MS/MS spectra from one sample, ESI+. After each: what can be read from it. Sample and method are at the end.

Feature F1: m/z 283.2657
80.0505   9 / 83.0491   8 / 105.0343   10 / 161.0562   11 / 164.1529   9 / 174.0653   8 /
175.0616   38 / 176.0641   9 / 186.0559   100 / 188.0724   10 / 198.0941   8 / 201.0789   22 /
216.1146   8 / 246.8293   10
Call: Best ion formula, uncertain: C18H35O2+. This scan alone may not settle the call. Some main peaks are unassigned, so the spectrum may be mixed. RT = 6.5 min

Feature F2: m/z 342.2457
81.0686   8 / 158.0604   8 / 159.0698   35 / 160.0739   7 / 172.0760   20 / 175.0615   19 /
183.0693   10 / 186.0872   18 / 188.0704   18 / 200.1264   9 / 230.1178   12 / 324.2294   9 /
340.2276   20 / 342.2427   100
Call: Best ion formula, uncertain: C22H32NO2+. This scan alone may not settle the call. RT = 5.5 min

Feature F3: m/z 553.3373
169.0462   9 = C6H10NaO4+ / 187.0596   4 / 211.1308   55 / 212.1348   4 / 357.1898   70 / 358.2082   5 /
385.2107   6 / 407.2756   57 = C22H40NaO5+ / 408.2841   10 / 408.8405   4 / 409.2893   28 = C22H42NaO5+ / 410.2967   4 /
480.2944   3 / 553.3346   100 = C28H50NaO9+ precursor
Call: Likely formula C28H50O9 ([M+Na]+, ion C28H50NaO9+). Likely class: Fatty Acyls. This scan alone may not settle the call. RT = 5.6 min.
Ranked candidates for C28H50O9 [M+Na]+: CCCCCCC=CCC(CC(=O)OC(CCCCCCC)CC(=O)O)OC1OC(C)C(O)C(O)C1O (16%); CCCCCCCC=CC(CC(=O)O)OC(=O)CC(CCCCCCC)OC1OC(C)C(O)C(O)C1O (in silico) (5%); other (79%)

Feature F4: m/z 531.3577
95.0837   33 = C7H11+ / 109.1033   16 / 115.0749   21 = C6H11O2+ / 135.1153   25 = C10H15+ / 137.1329   26 = C10H17+ / 153.1264   100 = C10H17O+ /
161.1316   29 = C12H17+ / 162.1338   15 / 163.1483   36 = C12H19+ / 171.1369   35 = C10H19O2+ / 181.1566   69 = C12H21O+ / 182.1632   15 /
199.1703   18 = C12H23O2+ / 511.3437   17
Call: Likely formula C28H50O9 ([M+H]+, ion C28H51O9+). This scan alone may not settle the call. RT = 5.6 min.
Ranked candidates for C28H50O9 [M+H]+: CCCCC=CCCCC(CC(=O)OC(CCCCCCC)CC(=O)O)OC1OC(C)C(O)C(O)C1O (33%); CCCCCCCC=CC(CC(=O)O)OC(=O)CC(CCCCCCC)OC1OC(C)C(O)C(O)C1O (in silico) (3%); other (64%)

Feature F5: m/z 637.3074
148.1176   11 / 161.1290   7 / 239.0481   11 / 295.1164   7 / 337.0222   47 / 393.0850   38 = C15H23O8P2+ /
394.0861   6 / 469.1195   13 = C21H27O8P2+ / 525.1781   36 = C25H35O8P2+ / 526.1805   7 / 581.2442   100 = C29H43O8P2+ (loss of C4H8) / 582.2480   26 /
583.2425   10 / 637.3001   11 = C33H51O8P2+ precursor
Call: Best ion formula, uncertain: C33H51O8P2+. RT = 6.2 min.
Ranked candidates for C33H50O8P2 [M+H]+: CC(C)(C)c1ccc(OP2(=O)OCC3(CO2)COP(=O)(Oc2ccc(C(C)(C)C)cc2C(C)(C)C)OC3)c(C(C)(C)C)c1 (47%); other (53%)

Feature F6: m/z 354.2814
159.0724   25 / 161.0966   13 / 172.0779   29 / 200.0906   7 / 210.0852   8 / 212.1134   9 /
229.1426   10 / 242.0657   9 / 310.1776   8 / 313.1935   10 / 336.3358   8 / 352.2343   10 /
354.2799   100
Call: Best ion formula, uncertain: C24H36NO+. This scan alone may not settle the call. RT = 5.9 min

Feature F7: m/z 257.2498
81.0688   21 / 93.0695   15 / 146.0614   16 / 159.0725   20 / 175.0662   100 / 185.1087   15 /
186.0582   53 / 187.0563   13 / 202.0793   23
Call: Best ion formula, uncertain: C16H33O2+. This scan alone may not settle the call. Some main peaks are unassigned, so the spectrum may be mixed. RT = 6.4 min

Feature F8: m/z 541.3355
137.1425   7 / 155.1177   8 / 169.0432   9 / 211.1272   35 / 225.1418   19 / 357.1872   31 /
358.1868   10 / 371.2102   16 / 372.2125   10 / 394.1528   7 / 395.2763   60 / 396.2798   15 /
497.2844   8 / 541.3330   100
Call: Ion formula C27H50NaO9+; adduct and structure open. This scan alone may not settle the call. RT = 5.5 min

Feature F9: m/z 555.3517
169.0470   15 = C6H10NaO4+ / 187.0565   16 = C6H12NaO5+ / 211.1285   24 = C10H20NaO3+ / 239.1631   16 / 313.0925   11 = C12H18NaO8+ / 357.1893   55 /
358.2015   9 / 385.2138   12 / 386.2186   5 / 407.2696   5 / 409.2914   59 = C22H42NaO5+ / 410.2940   9 /
553.3299   7 / 555.3510   100 = C28H52NaO9+ precursor
Call: Tentatively CCCCCCCCCC(CC(=O)O)OC(=O)CC(CCCCCCC)OC1OC(C)C(O)C(O)C1O or a related isomer (C28H52O9, [M+Na]+). Likely class: Fatty Acyls. RT = 5.7 min.
Ranked candidates for C28H52O9 [M+Na]+: CCCCCCCCCC(CC(=O)O)OC(=O)CC(CCCCCCC)OC1OC(C)C(O)C(O)C1O (41%); CCCCCCCCCC(CC(=O)OC(CCCCCCC)CC(=O)O)OC1OC(C)C(O)C(O)C1O (14%); other (45%)

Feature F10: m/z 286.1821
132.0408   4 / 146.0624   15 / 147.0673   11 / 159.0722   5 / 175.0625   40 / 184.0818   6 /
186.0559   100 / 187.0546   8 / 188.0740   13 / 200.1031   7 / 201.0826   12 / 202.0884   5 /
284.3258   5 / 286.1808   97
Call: Likely calcium adduct ion: CaC15H29NNa+. RT = 6.7 min

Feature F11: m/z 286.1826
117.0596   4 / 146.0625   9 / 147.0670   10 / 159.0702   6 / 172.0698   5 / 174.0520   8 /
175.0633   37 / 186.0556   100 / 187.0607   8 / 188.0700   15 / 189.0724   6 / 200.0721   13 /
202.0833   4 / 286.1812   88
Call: Likely calcium adduct ion: CaC15H29NNa+. RT = 6.0 min

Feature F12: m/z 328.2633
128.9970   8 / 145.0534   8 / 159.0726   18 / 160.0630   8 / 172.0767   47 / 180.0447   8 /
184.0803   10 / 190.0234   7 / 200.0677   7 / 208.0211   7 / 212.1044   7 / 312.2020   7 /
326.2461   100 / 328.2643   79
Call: Best ion formula, uncertain: C22H34NO+. This scan alone may not settle the call. RT = 5.7 min

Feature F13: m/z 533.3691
83.0863   7 = C6H11+ / 97.0689   8 / 107.0842   10 = C8H11+ / 121.1012   10 = C9H13+ / 135.1176   23 = C10H15+ / 139.1140   7 /
153.1269   86 = C10H17O+ / 154.1322   8 / 163.1483   67 = C12H19+ / 164.1535   13 / 171.1373   53 = C10H19O2+ / 181.1591   100 = C12H21O+ /
182.1598   13 / 199.1685   37 = C12H23O2+
Call: Tentatively CCCCCCCCCC(CC(=O)OC(CCCCCCC)CC(=O)O)OC1OC(C)C(O)C(O)C1O or a related isomer (C28H52O9, [M+H]+). Likely class: Fatty Acyls. RT = 5.8 min.
Ranked candidates for C28H52O9 [M+H]+: CCCCCCCCCC(CC(=O)OC(CCCCCCC)CC(=O)O)OC1OC(C)C(O)C(O)C1O (26%); CCCCCCCCCC(CC(=O)O)OC(=O)CC(CCCCCCC)OC1OC(C)C(O)C(O)C1O (18%); other (56%)

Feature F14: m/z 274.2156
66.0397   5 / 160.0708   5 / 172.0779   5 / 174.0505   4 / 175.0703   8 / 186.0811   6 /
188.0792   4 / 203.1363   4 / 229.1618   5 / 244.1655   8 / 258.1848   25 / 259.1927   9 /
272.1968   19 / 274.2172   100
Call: Ion formula C18H28NO+; adduct and structure open. This scan alone may not settle the call. RT = 6.1 min

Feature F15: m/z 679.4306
129.0537   10 = C6H9O3+ / 135.1151   17 = C10H15+ / 153.1273   92 = C10H17O+ / 154.1320   9 / 163.1474   55 = C12H19+ / 164.1523   10 /
171.0635   11 = C8H11O4+ / 171.1375   100 = C10H19O2+ / 172.1386   13 / 181.1580   89 = C12H21O+ / 199.1694   82 = C12H23O2+ / 200.1746   14 /
239.0935   13 = C12H15O5+ / 275.1151   19 = C12H19O7+
Call: Tentatively CCCCCCCCCC(CC(=O)OC(CCCCCCC)CC(=O)O)OC1OC(C)C(O)C(O)C1OC1OC(C)C(O)C(O)C1O or a related isomer (C34H62O13, [M+H]+). Likely class: Fatty Acyls. RT = 5.4 min.
Ranked candidates for C34H62O13 [M+H]+: CCCCCCCCCC(CC(=O)OC(CCCCCCC)CC(=O)O)OC1OC(C)C(O)C(O)C1OC1OC(C)C(O)C(O)C1O (18%); CCCCCCCCCC(CC(=O)O)OC(=O)CC(CCCCCCC)OC1OC(C)C(O)C(O)C1OC1OC(C)C(O)C(O)C1O (14%); other (68%)

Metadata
Source: Pseudomonas aeruginosa
Mass spectrometer: microTOF LC
Sample: strain: PA14; genotype: transposon insertion mutant from library; extract: ethyl acetate/methanol
Data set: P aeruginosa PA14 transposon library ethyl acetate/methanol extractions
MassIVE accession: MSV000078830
